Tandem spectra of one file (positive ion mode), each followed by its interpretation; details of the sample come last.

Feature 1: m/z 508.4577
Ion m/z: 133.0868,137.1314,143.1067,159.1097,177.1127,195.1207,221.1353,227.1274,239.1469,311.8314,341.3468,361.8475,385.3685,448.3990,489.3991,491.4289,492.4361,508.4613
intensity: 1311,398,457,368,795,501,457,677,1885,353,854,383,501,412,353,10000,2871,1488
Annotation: Likely formula C28H58O6 ([M+NH4]+, ion C28H62NO6+). Likely class: Organooxygen compounds. A better scan would help confirm this. Estimated probability 0.89. tR 8.6 min.
Chance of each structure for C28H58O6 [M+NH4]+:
  2-[2-[2-[2-(2-octadecoxyethoxy)ethoxy]ethoxy]ethoxy]ethanol, CCCCCCCCCCCCCCCCCCOCCOCCOCCOCCOCCO, p=36%
  other, p=64%
Peak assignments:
  491.4289 C28H59O6+ loss of NH3
  448.3990 C25H54NO5+ loss of C3H8O
  239.1469 C10H23O6+
  221.1353 C10H21O5+
  195.1207 C8H19O5+
  143.1067 C8H15O2+

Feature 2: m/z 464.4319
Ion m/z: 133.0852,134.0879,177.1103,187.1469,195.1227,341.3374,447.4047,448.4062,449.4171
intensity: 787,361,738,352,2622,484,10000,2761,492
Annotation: [M+NH4]+ of C26H54O5; a weak lead is 2-[2-[2-(2-octadecoxyethoxy)ethoxy]ethoxy]ethanol, CCCCCCCCCCCCCCCCCCOCCOCCOCCOCCO or something close to it. Likely class: Organooxygen compounds. Estimated probability 0.54. tR 8.7 min.
Chance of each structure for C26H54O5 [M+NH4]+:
  2-[2-[2-(2-octadecoxyethoxy)ethoxy]ethoxy]ethanol, CCCCCCCCCCCCCCCCCCOCCOCCOCCOCCO, p=54%
  other, p=46%
Peak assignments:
  447.4047 C26H55O5+ loss of NH3
  195.1227 C8H19O5+

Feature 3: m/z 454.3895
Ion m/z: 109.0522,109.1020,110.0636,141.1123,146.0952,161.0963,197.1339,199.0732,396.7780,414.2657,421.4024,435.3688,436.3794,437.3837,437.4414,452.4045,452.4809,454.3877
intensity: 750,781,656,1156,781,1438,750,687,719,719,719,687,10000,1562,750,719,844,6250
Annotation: Tentative composition C27H52NO4+. Estimated probability 0.57. tR 8.7 min.
Peak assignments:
  454.3877 precursor
  436.3794 C27H50NO3+ loss of H2O
  161.0963 C11H13O+
  146.0952 C10H12N+
  109.1020 C8H13+

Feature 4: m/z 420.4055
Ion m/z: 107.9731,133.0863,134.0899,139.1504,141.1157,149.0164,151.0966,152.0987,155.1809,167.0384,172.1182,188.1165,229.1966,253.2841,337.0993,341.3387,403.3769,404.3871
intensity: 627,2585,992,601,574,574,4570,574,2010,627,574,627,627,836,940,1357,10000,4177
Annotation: Tentative composition C24H54NO4+. A better scan would help confirm this. Estimated probability 0.69. tR 8.7 min.
Chance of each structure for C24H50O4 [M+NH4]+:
  2-[2-(2-octadecoxyethoxy)ethoxy]ethanol, CCCCCCCCCCCCCCCCCCOCCOCCOCCO, p=28%
  other, p=72%
Peak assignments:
  403.3769 C24H51O4+ loss of NH3
  341.3387 C22H45O2+ loss of C2H9NO2
  151.0966 C6H15O4+

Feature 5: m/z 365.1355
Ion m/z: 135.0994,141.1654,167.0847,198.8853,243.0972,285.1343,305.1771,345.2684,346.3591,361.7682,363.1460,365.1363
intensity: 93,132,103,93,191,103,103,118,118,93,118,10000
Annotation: Tentative composition C20H22NaO5+. A better scan would help confirm this. tR 8.7 min.

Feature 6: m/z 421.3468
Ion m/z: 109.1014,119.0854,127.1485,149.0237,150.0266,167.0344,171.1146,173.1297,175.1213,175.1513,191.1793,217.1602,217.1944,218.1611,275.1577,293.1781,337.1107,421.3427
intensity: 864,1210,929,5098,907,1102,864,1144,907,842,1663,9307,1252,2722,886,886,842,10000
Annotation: Tentative composition C30H45O+. A better scan would help confirm this. tR 8.8 min.

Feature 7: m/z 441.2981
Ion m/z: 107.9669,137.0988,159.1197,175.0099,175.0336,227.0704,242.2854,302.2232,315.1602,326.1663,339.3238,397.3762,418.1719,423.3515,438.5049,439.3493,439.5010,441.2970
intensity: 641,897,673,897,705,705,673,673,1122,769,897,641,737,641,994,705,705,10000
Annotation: Tentative composition C26H42NaO4+. Another ion of the same compound would help confirm this. tR 8.8 min.

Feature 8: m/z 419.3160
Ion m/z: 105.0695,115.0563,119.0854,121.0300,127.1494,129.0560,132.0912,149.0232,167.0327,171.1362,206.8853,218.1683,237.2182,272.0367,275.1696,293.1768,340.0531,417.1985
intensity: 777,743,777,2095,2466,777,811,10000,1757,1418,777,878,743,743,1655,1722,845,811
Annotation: Tentative composition C26H43O4+. Likely class: Benzene and substituted derivatives. Estimated probability 0.79. tR 8.8 min.
Chance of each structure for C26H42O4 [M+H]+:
  dinonan-4-yl benzene-1,2-dicarboxylate, CCCCCC(CCC)OC(=O)c1ccccc1C(=O)OC(CCC)CCCCC, p=4%
  bis(4,6-dimethylheptan-2-yl) benzene-1,2-dicarboxylate, CC(C)CC(C)CC(C)OC(=O)c1ccccc1C(=O)OC(C)CC(C)CC(C)C, p=3%
  dinonan-3-yl benzene-1,2-dicarboxylate, CCCCCCC(CC)OC(=O)c1ccccc1C(=O)OC(CC)CCCCCC, p=3%
  other, p=90%
Peak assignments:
  237.2182 C16H29O+
  171.1362 C10H19O2+
  167.0327 C8H7O4+
  149.0232 C8H5O3+
  119.0854 C9H11+
  105.0695 C8H9+

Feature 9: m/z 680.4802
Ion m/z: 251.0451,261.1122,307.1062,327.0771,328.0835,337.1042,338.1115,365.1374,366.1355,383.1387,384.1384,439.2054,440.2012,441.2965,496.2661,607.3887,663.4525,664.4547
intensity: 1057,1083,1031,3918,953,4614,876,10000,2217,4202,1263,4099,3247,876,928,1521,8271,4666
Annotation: Tentative composition C42H67NO4P+. Likely class: Organic phosphoric acids and derivatives. A better scan would help confirm this. Estimated probability 0.85. tR 8.9 min.
Peak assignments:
  663.4525 C42H64O4P+ loss of NH3
  607.3887 C38H56O4P+ loss of C4H11N
  440.2012 C25H31NO4P+
  439.2054 C26H32O4P+
  383.1387 C22H24O4P+
  307.1062 C16H20O4P+

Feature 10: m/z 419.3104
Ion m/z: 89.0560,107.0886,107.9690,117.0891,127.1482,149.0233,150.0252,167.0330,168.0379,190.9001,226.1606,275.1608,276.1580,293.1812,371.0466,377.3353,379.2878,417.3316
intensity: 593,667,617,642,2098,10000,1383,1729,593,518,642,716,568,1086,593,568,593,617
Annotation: Likely formula C26H42O4 ([M+H]+, ion C26H43O4+). A better scan would help confirm this. Estimated probability 0.78. tR 8.9 min.
Chance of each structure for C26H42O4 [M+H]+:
  Diisononyl phthalate, CC(C)CCCCCCOC(=O)c1ccccc1C(=O)OCCCCCCC(C)C, p=19%
  Bis(3,5,5-trimethylhexyl) phthalate, CC(CCOC(=O)c1ccccc1C(=O)OCCC(C)CC(C)(C)C)CC(C)(C)C, p=8%
  Di(2,6-dimethyl-4-heptyl) phthalate, CC(C)CC(CC(C)C)OC(=O)c1ccccc1C(=O)OC(CC(C)C)CC(C)C, p=7%
  bis(2,6-dimethylheptan-2-yl) benzene-1,2-dicarboxylate, CC(C)CCCC(C)(C)OC(=O)c1ccccc1C(=O)OC(C)(C)CCCC(C)C, p=3%
  other, p=63%
Peak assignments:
  275.1608 C17H23O3+
  167.0330 C8H7O4+
  149.0233 C8H5O3+
  127.1482 C9H19+
  117.0891 C6H13O2+

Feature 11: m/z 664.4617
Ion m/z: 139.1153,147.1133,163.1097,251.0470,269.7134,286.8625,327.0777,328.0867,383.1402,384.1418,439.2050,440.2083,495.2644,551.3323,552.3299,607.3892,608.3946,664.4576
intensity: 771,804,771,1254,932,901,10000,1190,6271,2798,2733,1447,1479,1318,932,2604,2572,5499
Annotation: Tentative composition C42H64O4P+. The selected precursor is its M+1 isotope peak. Estimated probability 0.81. tR 9.0 min.

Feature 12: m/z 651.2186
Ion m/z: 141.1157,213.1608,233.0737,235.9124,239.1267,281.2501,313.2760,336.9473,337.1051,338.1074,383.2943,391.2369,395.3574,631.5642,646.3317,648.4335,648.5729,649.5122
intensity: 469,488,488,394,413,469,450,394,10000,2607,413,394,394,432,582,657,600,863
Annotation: Tentative composition C36H36NaO10+. A better scan would help confirm this. Estimated probability 0.82. tR 9.0 min.

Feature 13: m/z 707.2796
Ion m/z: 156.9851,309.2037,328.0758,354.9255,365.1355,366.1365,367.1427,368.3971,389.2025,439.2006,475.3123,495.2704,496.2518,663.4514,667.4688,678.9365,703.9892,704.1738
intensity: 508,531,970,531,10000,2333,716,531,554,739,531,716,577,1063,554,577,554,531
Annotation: [2M+Na]+ of C20H22O5; best candidate, uncertain: Di(propylene glycol) dibenzoate, CC(COCC(C)OC(=O)c1ccccc1)OC(=O)c1ccccc1. Another ion of the same compound would help confirm this. Estimated probability 0.57. tR 9.0 min.
Peak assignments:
  389.2025 C24H30NaO3+

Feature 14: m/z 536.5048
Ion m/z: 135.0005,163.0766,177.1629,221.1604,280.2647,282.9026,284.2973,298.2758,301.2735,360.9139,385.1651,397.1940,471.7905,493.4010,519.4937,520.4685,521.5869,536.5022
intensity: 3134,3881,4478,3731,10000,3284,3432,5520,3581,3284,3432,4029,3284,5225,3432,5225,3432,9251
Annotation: Tentative composition C34H66NO3+. tR 9.1 min.

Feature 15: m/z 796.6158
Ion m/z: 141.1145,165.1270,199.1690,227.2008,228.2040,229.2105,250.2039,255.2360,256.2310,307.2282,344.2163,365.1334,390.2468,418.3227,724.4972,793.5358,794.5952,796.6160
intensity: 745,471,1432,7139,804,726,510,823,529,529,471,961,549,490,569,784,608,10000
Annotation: [M+NH4]+ of C42H82O12; a weak lead is CCCCCCCCCCCC(=O)OCCOCCOCCOCCOCCOCCOCCOCCOCCOC(=O)CCCCCCCCCCC or something close to it. A better scan would help confirm this. Estimated probability 0.50. tR 9.2 min.
Chance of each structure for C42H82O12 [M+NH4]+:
  CCCCCCCCCCCC(=O)OCCOCCOCCOCCOCCOCCOCCOCCOCCOC(=O)CCCCCCCCCCC, p=50%
  CCCCCCCCCCCCCC(=O)OCCOCCOCCOCCOCCOCCOCCOCCOCCOC(=O)CCCCCCCCC (in silico), p=3%
  other, p=47%
Peak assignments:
  796.6160 precursor
  390.2468 C19H36NO7+
  227.2008 C14H27O2+
  199.1690 C12H23O2+
  165.1270 C11H17O+

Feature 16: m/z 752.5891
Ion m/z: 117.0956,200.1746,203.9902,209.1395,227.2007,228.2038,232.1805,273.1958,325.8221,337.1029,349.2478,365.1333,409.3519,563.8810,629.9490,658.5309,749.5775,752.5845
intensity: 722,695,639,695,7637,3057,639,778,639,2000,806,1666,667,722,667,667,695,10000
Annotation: Likely CCCCCCCCCCCC(=O)OCCOCCOCCOCCOCCOCCOCCOCCOC(=O)CCCCCCCCCCC or a close isomer (C40H78O11, [M+NH4]+). A better scan would help confirm this. Estimated probability 0.72. tR 9.2 min.
Chance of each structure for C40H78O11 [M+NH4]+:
  CCCCCCCCCCCC(=O)OCCOCCOCCOCCOCCOCCOCCOCCOC(=O)CCCCCCCCCCC, p=72%
  other, p=28%
Peak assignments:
  752.5845 precursor
  349.2478 C25H33O+
  227.2007 C14H27O2+

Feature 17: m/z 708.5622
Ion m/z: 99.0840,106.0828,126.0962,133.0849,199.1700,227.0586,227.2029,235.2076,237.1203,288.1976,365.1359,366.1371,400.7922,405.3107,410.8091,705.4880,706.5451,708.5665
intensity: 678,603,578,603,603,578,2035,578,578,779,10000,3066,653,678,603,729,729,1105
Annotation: Tentative composition C38H78NO10+. A better scan would help confirm this. tR 9.3 min.

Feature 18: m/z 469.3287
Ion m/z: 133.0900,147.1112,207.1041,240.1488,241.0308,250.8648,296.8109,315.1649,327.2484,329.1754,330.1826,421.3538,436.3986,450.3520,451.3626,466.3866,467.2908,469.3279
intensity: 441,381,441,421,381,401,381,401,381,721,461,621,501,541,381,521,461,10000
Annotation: Tentative composition C28H46NaO4+. Another ion of the same compound would help confirm this. tR 9.3 min.

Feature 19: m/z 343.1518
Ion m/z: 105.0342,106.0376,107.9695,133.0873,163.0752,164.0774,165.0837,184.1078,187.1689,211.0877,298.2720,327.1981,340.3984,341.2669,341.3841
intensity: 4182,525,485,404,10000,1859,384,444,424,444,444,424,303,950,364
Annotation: [M+H]+ of C20H22O5; best candidate, uncertain: Di(propylene glycol) dibenzoate, CC(COCC(C)OC(=O)c1ccccc1)OC(=O)c1ccccc1. A better scan would help confirm this. Estimated probability 0.50. tR 9.4 min.
Chance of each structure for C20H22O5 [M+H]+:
  Di(propylene glycol) dibenzoate, CC(COCC(C)OC(=O)c1ccccc1)OC(=O)c1ccccc1, p=50%
  3-(3-benzoyloxypropoxy)propyl benzoate, O=C(OCCCOCCCOC(=O)c1ccccc1)c1ccccc1, p=10%
  2-(2-benzoyloxypropoxy)propyl benzoate, CC(COC(=O)c1ccccc1)OCC(C)OC(=O)c1ccccc1, p=8%
  other, p=32%
Peak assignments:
  163.0752 C10H11O2+
  105.0342 C7H5O+

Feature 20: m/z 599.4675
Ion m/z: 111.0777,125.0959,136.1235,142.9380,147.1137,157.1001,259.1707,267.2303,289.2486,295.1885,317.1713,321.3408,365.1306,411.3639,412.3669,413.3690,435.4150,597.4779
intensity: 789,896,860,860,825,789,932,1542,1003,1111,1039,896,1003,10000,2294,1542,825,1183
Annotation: Tentative composition C38H63O5+. A better scan would help confirm this. Estimated probability 0.70. tR 9.4 min.
Chance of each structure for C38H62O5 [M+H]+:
  CCC(CCC(C)C1CCC2C3C(=O)C=C4CC(OC(=O)CCCCCCCC(=O)O)CCC4(C)C3CCC12C)C(C)C (in silico), p=10%
  other, p=90%
Peak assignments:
  435.4150 C29H55O2+
  411.3639 C29H47O+
  317.1713 C19H25O4+
  295.1885 C17H27O4+
  289.2486 C20H33O+
  267.2303 C17H31O2+
  259.1707 C17H23O2+
  157.1001 C12H13+
  125.0959 C8H13O+

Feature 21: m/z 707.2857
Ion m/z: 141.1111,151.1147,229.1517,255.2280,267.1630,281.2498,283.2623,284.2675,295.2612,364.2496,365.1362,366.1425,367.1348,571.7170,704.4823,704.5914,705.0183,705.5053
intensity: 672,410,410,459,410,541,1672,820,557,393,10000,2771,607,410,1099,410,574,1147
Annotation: [2M+Na]+ of C20H22O5; best candidate, uncertain: Di(propylene glycol) dibenzoate, CC(COCC(C)OC(=O)c1ccccc1)OC(=O)c1ccccc1. Likely class: Benzene and substituted derivatives. Another ion of the same compound would help confirm this. Estimated probability 0.56. tR 9.5 min.
Peak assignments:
  255.2280 C16H31O2+

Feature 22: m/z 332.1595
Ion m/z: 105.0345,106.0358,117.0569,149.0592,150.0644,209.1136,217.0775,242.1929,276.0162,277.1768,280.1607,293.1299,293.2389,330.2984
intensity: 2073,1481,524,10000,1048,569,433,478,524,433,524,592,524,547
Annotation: Likely formula C16H23ClO4 ([M+NH4]+, ion C16H27ClNO4+). A better scan would help confirm this. Estimated probability 0.84. tR 9.6 min.
Chance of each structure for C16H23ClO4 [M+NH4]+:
  O=C(OCCOCCOCCCCCCl)c1ccccc1 (in silico), p=17%
  other, p=83%
Peak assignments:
  217.0775 C14H14Cl+
  209.1136 C12H17O3+
  149.0592 C9H9O2+
  105.0345 C7H5O+

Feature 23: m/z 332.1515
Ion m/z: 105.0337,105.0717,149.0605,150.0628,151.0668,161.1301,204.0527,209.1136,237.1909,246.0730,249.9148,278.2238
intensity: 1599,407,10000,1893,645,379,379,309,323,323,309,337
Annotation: Likely Diethylene glycol dibenzoate, O=C(OCCOCCOC(=O)c1ccccc1)c1ccccc1 or a close isomer (C18H18O5, [M+NH4]+). Likely class: Benzene and substituted derivatives. Estimated probability 0.87. tR 9.8 min.
Chance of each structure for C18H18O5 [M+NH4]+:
  Diethylene glycol dibenzoate, O=C(OCCOCCOC(=O)c1ccccc1)c1ccccc1, p=47%
  other, p=53%
Peak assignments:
  149.0605 C9H9O2+
  105.0337 C7H5O+

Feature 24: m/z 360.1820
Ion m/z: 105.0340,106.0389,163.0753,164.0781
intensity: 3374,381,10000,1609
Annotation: Likely Di(propylene glycol) dibenzoate, CC(COCC(C)OC(=O)c1ccccc1)OC(=O)c1ccccc1 or a close isomer (C20H22O5, [M+NH4]+). Likely class: Benzene and substituted derivatives. Estimated probability 0.82. tR 9.8 min.
Chance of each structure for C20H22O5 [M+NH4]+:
  Di(propylene glycol) dibenzoate, CC(COCC(C)OC(=O)c1ccccc1)OC(=O)c1ccccc1, p=34%
  2-(2-benzoyloxypropoxy)propyl benzoate, CC(COC(=O)c1ccccc1)OCC(C)OC(=O)c1ccccc1, p=14%
  2-(1-benzoyloxypropan-2-yloxy)propyl benzoate, CC(COC(=O)c1ccccc1)OC(C)COC(=O)c1ccccc1, p=6%
  3-(3-benzoyloxypropoxy)propyl benzoate, O=C(OCCCOCCCOC(=O)c1ccccc1)c1ccccc1, p=4%
  other, p=42%
Peak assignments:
  163.0753 C10H11O2+
  105.0340 C7H5O+

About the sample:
Species: Homo sapiens
Instrument: maXis
Preparation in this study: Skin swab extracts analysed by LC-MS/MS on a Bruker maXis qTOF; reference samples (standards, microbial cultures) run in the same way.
Material: skin swab
Title: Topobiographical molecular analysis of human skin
